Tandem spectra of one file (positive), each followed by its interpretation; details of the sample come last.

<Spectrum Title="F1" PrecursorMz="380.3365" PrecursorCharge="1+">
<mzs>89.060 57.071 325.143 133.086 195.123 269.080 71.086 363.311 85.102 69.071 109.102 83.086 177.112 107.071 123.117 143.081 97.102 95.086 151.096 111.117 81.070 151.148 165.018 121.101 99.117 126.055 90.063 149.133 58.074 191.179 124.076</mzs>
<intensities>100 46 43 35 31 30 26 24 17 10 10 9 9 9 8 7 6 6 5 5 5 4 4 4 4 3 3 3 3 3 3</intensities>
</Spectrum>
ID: Likely 3,6,9,12-Tetraoxatetracosan-1-ol, CCCCCCCCCCCCOCCOCCOCCOCCO or a close isomer (C20H42O5, [M+NH4]+). Likely class: Organooxygen compounds. Estimated probability 0.75. Retention time: 162 s.
Peak formulas, by exact mass: 363.311 C20H43O5+ | 195.123 C8H19O5+ | 151.148 C11H19+ | 151.096 C6H15O4+ | 123.117 C9H15+ | 121.101 C9H13+ | 111.117 C8H15+ | 109.102 C8H13+ | 107.071 C4H11O3+ | 97.102 C7H13+ | 95.086 C7H11+ | 85.102 C6H13+ | 83.086 C6H11+ | 81.070 C6H9+ | 71.086 C5H11+ | 69.071 C5H9+ | 57.071 C4H9+
Chance of each structure for C20H42O5 [M+NH4]+: 3,6,9,12-Tetraoxatetracosan-1-ol, CCCCCCCCCCCCOCCOCCOCCOCCO (0.75) | 2-[2-[2-[2-(5-methylundecoxy)ethoxy]ethoxy]ethoxy]ethanol, CCCCCCC(C)CCCCOCCOCCOCCOCCO (0.05) | none of these (0.20)

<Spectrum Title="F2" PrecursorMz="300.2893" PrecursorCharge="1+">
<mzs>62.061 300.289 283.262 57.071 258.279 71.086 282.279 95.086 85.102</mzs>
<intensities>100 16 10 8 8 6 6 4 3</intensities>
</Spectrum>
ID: Likely Palmitoylethanolamide, CCCCCCCCCCCCCCCC(=O)NCCO or a close isomer (C18H37NO2, [M+H]+). Likely class: Organonitrogen compounds. Estimated probability 0.88. Retention time: 163 s.
Peak formulas, by exact mass: 300.289 C18H38NO2+ (precursor) | 282.279 C18H36NO+ | 258.279 C16H36NO+ | 95.086 C7H11+ | 71.086 C5H11+ | 62.061 C2H8NO+ | 57.071 C4H9+
Chance of each structure for C18H37NO2 [M+H]+: Palmitoylethanolamide, CCCCCCCCCCCCCCCC(=O)NCCO (0.88) | none of these (0.12)

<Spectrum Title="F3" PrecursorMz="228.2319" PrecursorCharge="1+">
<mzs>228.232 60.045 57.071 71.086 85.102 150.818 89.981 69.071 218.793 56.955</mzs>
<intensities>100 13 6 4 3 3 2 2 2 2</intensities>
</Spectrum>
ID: Likely formula C14H29NO ([M+H]+, ion C14H30NO+). Estimated probability 0.88. Retention time: 163 s.
Peak formulas, by exact mass: 228.232 C14H30NO+ (precursor) | 85.102 C6H13+ | 71.086 C5H11+ | 69.071 C5H9+ | 60.045 C2H6NO+ | 57.071 C4H9+
Chance of each structure for C14H29NO [M+H]+: N-dodecylacetamide, CCCCCCCCCCCCNC(C)=O (0.48) | none of these (0.52)

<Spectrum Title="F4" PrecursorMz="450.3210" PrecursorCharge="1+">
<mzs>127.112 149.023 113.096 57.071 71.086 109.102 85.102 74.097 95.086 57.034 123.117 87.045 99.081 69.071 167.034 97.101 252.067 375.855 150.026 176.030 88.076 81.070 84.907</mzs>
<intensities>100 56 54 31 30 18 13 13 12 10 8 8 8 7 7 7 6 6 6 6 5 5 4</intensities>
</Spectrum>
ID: Likely formula C26H40O5 ([M+NH4]+, ion C26H44NO5+). Estimated probability 0.75. Retention time: 164 s.
Peak formulas, by exact mass: 167.034 C8H7O4+ | 149.023 C8H5O3+ | 127.112 C8H15O+ | 123.117 C9H15+ | 113.096 C7H13O+ | 109.102 C8H13+ | 99.081 C6H11O+ | 97.101 C7H13+ | 95.086 C7H11+ | 87.045 C4H7O2+ | 85.102 C6H13+ | 81.070 C6H9+ | 71.086 C5H11+ | 69.071 C5H9+ | 57.071 C4H9+ | 57.034 C3H5O+

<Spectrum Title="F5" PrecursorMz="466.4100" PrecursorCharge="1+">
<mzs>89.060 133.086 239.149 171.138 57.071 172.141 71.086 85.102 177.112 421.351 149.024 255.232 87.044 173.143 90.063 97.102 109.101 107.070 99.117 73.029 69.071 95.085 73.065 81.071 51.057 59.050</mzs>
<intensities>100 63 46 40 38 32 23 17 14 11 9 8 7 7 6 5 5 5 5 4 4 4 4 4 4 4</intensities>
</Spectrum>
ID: Likely formula C25H52O6 ([M+NH4]+, ion C25H56NO6+). Estimated probability 0.84. Retention time: 164 s.
Peak formulas, by exact mass: 255.232 C16H31O2+ | 239.149 C10H23O6+ | 171.138 C10H19O2+ | 109.101 C8H13+ | 107.070 C4H11O3+ | 99.117 C7H15+ | 97.102 C7H13+ | 95.085 C7H11+ | 87.044 C4H7O2+ | 85.102 C6H13+ | 73.065 C4H9O+ | 73.029 C3H5O2+ | 71.086 C5H11+ | 69.071 C5H9+ | 57.071 C4H9+
Chance of each structure for C25H52O6 [M+NH4]+: CCCCCCCCCCCCCCCOCCOCCOCCOCCOCCO (0.22) | CCCCCCCCCCCCCC(C)OCCOCCOCCOCCOCCO (in silico) (0.04) | none of these (0.74)

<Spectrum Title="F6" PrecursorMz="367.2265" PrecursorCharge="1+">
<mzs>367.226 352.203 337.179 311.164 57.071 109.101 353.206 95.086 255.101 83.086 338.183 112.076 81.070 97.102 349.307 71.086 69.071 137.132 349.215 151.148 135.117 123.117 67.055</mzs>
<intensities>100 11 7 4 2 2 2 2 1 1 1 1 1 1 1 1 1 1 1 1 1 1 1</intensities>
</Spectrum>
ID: Likely formula C24H30O3 ([M+H]+, ion C24H31O3+). Retention time: 165 s.

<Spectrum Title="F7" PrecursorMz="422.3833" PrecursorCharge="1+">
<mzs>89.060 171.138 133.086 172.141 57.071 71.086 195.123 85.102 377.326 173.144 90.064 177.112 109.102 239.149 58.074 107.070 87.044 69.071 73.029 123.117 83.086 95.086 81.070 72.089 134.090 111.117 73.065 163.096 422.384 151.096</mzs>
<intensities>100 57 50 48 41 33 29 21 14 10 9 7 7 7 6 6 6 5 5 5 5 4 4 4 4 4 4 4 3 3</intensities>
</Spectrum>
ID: Tentatively 2-[2-[2-(2-pentadecoxyethoxy)ethoxy]ethoxy]ethanol, CCCCCCCCCCCCCCCOCCOCCOCCOCCO or a related isomer (C23H48O5, [M+NH4]+). Likely class: Organooxygen compounds. Estimated probability 0.55. Retention time: 165 s.
Peak formulas, by exact mass: 422.384 C23H52NO5+ (precursor) | 377.326 C21H45O5+ | 195.123 C8H19O5+ | 171.138 C10H19O2+ | 123.117 C9H15+ | 109.102 C8H13+ | 107.070 C4H11O3+ | 95.086 C7H11+ | 87.044 C4H7O2+ | 85.102 C6H13+ | 83.086 C6H11+ | 81.070 C6H9+ | 73.029 C3H5O2+ | 71.086 C5H11+ | 69.071 C5H9+ | 57.071 C4H9+
Chance of each structure for C23H48O5 [M+NH4]+: 2-[2-[2-(2-pentadecoxyethoxy)ethoxy]ethoxy]ethanol, CCCCCCCCCCCCCCCOCCOCCOCCOCCO (0.55) | none of these (0.45)

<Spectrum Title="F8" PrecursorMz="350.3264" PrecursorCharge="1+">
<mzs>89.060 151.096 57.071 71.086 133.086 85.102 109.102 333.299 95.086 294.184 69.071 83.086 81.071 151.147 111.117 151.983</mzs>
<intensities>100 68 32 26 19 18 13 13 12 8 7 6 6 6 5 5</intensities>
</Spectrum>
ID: Tentatively 2-[2-(2-tridecoxyethoxy)ethoxy]ethanol, CCCCCCCCCCCCCOCCOCCOCCO or a related isomer (C19H40O4, [M+NH4]+). Estimated probability 0.57. Retention time: 165 s.
Peak formulas, by exact mass: 151.096 C6H15O4+ | 111.117 C8H15+ | 109.102 C8H13+ | 95.086 C7H11+ | 85.102 C6H13+ | 83.086 C6H11+ | 81.071 C6H9+ | 71.086 C5H11+ | 69.071 C5H9+ | 57.071 C4H9+
Chance of each structure for C19H40O4 [M+NH4]+: 2-[2-(2-tridecoxyethoxy)ethoxy]ethanol, CCCCCCCCCCCCCOCCOCCOCCO (0.57) | 2-[2-[2-(11-methyldodecoxy)ethoxy]ethoxy]ethanol, CC(C)CCCCCCCCCCOCCOCCOCCO (0.07) | none of these (0.36)

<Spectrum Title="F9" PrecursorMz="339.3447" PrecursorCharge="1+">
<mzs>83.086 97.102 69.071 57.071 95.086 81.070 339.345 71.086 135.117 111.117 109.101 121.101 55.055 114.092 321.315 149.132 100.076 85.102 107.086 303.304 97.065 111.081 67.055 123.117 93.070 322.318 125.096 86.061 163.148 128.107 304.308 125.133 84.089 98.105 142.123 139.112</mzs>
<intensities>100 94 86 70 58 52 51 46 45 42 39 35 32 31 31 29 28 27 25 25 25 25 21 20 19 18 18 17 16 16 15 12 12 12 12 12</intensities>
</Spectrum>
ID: A weak lead: FA 22:1 amide, C22H43NO, [M+H]+. What was isolated is the M+1 isotope of that ion. Estimated probability 0.91. Retention time: 166 s.

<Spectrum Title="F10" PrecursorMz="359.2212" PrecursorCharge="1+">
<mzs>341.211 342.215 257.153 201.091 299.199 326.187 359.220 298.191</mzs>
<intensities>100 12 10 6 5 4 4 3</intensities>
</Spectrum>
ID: Likely formula C22H30O4 ([M+H]+, ion C22H31O4+). Retention time: 166 s.

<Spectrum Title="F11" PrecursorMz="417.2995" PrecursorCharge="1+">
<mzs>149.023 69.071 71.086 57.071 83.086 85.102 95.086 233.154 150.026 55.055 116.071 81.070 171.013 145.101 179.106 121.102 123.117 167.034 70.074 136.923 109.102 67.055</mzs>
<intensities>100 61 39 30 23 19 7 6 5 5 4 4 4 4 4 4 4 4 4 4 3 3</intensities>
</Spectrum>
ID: Best ion formula, uncertain: C26H41O4+. Estimated probability 0.57. Retention time: 166 s.
Peak formulas, by exact mass: 233.154 C15H21O2+ | 149.023 C8H5O3+ | 95.086 C7H11+ | 85.102 C6H13+ | 83.086 C6H11+ | 81.070 C6H9+ | 71.086 C5H11+ | 69.071 C5H9+ | 57.071 C4H9+ | 55.055 C4H7+

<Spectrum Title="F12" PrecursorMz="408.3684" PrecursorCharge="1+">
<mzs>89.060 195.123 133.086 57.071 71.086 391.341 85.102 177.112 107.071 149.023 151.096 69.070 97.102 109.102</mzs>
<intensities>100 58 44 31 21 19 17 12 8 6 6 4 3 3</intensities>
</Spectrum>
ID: Tentatively 2-[2-[2-(2-tetradecoxyethoxy)ethoxy]ethoxy]ethanol, CCCCCCCCCCCCCCOCCOCCOCCOCCO or a related isomer (C22H46O5, [M+NH4]+). Estimated probability 0.69. Retention time: 168 s.
Peak formulas, by exact mass: 195.123 C8H19O5+ | 151.096 C6H15O4+ | 107.071 C4H11O3+ | 85.102 C6H13+ | 71.086 C5H11+ | 69.070 C5H9+ | 57.071 C4H9+
Chance of each structure for C22H46O5 [M+NH4]+: 2-[2-[2-(2-tetradecoxyethoxy)ethoxy]ethoxy]ethanol, CCCCCCCCCCCCCCOCCOCCOCCOCCO (0.69) | none of these (0.31)

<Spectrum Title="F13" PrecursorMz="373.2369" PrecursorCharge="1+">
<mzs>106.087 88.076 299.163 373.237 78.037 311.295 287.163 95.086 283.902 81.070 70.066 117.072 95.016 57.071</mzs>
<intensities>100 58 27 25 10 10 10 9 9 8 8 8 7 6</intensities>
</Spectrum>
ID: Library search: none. No confident formula. By mass alone: 106.087 C4H12NO2+, 95.086 C7H11+, 88.076 C4H10NO+, 81.070 C6H9+. Retention time: 169 s.

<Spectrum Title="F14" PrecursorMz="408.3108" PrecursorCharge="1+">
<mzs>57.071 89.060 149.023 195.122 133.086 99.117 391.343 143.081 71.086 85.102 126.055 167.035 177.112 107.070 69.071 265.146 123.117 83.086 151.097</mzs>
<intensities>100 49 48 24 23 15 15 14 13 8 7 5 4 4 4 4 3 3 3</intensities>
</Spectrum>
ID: Best ion formula, uncertain: C24H42NO4+. Estimated probability 0.84. Retention time: 169 s.
Peak formulas, by exact mass: 167.035 C8H7O4+ | 149.023 C8H5O3+ | 99.117 C7H15+ | 85.102 C6H13+ | 71.086 C5H11+ | 57.071 C4H9+
Chance of each structure for C24H38O4 [M+NH4]+: Diisooctyl phthalate, CC(C)CCCCCOC(=O)c1ccccc1C(=O)OCCCCCC(C)C (0.19) | Dioctyl Phthalate, CCCCCCCCOC(=O)c1ccccc1C(=O)OCCCCCCCC (0.06) | none of these (0.75)

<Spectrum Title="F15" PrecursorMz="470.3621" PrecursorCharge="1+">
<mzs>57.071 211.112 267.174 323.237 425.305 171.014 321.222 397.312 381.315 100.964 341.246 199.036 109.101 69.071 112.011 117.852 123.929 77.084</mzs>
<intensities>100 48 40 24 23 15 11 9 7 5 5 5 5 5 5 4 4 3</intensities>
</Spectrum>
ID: Likely formula C30H44O3 ([M+NH4]+, ion C30H48NO3+). Estimated probability 0.71. Retention time: 171 s.
Peak formulas, by exact mass: 425.305 C28H41O3+ | 397.312 C27H41O2+ | 381.315 C27H41O+ | 267.174 C19H23O+ | 211.112 C15H15O+ | 109.101 C8H13+ | 69.071 C5H9+ | 57.071 C4H9+

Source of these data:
Organism listed for the study: Rattus norvegicus
Acquired on: Q Exactive
Method: wash method
Study: ONR Primary - Stool and Plasma
